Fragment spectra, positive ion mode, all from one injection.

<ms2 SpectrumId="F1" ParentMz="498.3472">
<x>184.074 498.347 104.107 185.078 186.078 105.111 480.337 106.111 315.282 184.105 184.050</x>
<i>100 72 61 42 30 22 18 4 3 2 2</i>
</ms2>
Tentative composition C24H51NO7P+. What was isolated is the M+2 isotope of that ion. Estimated probability 0.84. Observed at 7.7 min.

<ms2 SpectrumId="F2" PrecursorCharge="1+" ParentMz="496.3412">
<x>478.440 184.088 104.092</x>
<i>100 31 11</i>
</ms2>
Tentative composition C24H51NO7P+. Much of the strong signal is not assigned to this ion. Observed at 7.8 min.

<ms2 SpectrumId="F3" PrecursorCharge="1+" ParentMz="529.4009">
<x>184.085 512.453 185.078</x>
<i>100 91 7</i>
<label>"C8H12N2O3+•" "" ""</label>
</ms2>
Tentative composition C32H53N2O4+. This scan alone may not settle the call. Estimated probability 0.79. Observed at 7.9 min.

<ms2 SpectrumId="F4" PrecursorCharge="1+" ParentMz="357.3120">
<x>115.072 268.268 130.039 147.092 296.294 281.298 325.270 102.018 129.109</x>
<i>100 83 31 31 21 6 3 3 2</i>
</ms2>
The ion is C20H41N2O3+. This scan alone may not settle the call. Much of the strong signal is not assigned to this ion. Observed at 8.0 min.

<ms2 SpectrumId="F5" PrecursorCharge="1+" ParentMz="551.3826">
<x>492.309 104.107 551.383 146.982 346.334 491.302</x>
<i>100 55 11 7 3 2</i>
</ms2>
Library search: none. No confident formula. Neutral losses: C3H9N to 492.309. Small ions: 104.107 C5H14NO+. Observed at 8.0 min.

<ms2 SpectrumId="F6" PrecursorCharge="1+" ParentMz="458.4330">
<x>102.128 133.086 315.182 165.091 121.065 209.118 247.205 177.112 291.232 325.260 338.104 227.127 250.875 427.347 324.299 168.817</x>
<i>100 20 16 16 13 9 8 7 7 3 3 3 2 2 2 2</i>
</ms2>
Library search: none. Ranked ion formulas (unconfirmed): C26H56N3O3+, score 0.21. Small ions: 133.086 C6H13O3+, 121.065 C8H9O+, 102.128 C6H16N+. Observed at 8.0 min.

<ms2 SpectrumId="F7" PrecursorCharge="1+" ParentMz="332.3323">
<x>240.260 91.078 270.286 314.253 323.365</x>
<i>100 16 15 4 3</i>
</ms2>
Tentative composition C23H42N+. Much of the strong signal is not assigned to this ion. Observed at 8.1 min.

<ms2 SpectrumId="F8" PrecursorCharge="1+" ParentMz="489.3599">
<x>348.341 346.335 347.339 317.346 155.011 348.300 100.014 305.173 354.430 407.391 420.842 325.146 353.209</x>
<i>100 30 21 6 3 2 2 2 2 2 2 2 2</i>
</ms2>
Tentative composition C30H49O5+. This scan alone may not settle the call. Estimated probability 0.88. Observed at 8.1 min.
Candidates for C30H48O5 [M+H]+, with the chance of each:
bayogenin, CC1(C)CCC2(C(=O)O)CCC3(C)C(=CCC4C5(C)CC(O)C(O)C(C)(CO)C5CCC43C)C2C1 (0.11)
something else (0.89)

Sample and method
Species: Homo sapiens
MS platform: LTQ Orbitrap Velos
This injection: treatment: viral protein S plasmid; time: 48 h; material: cells; strain: HEK293T
Dataset: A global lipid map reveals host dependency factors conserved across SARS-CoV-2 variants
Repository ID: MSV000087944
